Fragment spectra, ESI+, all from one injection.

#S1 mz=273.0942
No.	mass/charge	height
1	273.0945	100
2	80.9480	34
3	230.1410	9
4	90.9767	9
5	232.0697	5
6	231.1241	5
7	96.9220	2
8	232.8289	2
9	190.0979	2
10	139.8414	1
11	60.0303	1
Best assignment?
Ion formula probably C10H18NaO7+. Another ion of the same compound would help confirm this. It comes off at 5.9 min.

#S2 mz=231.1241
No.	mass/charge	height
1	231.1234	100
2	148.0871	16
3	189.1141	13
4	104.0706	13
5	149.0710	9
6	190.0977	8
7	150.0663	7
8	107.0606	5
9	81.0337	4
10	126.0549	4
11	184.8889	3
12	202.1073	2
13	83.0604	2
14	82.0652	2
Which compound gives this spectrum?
The ion is C12H15N4O+. This scan alone may not settle the call. It comes off at 5.9 min.
Peaks: 81.0337 = C5H5O+; 82.0652 = C5H8N+; 83.0604 = C4H7N2+; 107.0606 = C6H7N2+; 148.0871 = C8H10N3+; 149.0710 = C8H9N2O+; 150.0663 = C7H8N3O+; 189.1141 = C10H13N4+; 190.0977 = C10H12N3O+; 231.1234 = precursor

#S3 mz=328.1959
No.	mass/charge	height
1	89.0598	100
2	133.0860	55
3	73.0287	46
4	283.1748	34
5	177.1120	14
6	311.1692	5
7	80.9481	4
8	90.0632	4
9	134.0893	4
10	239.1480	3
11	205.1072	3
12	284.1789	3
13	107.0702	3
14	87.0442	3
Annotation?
Likely O=COCCOCCOCCOCCOCCOCCO (C13H26O8, [M+NH4]+). Likely class: Carboxylic acids and derivatives. It comes off at 5.9 min.
Possible structures for C13H26O8 [M+NH4]+ (probability): O=COCCOCCOCCOCCOCCOCCO, p=0.75; something else, p=0.25
Peaks: 73.0287 = C3H5O2+; 89.0598 = C4H9O2+ (piece *CCOCCO); 283.1748 = C12H27O7+; 311.1692 = C13H27O8+

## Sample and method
Source given for the study: environmental samples
Instrument: Q Exactive
Preparation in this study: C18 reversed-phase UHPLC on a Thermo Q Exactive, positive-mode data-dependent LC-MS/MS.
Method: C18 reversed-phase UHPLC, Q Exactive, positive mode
Data set: EMP 500 Metabolomics
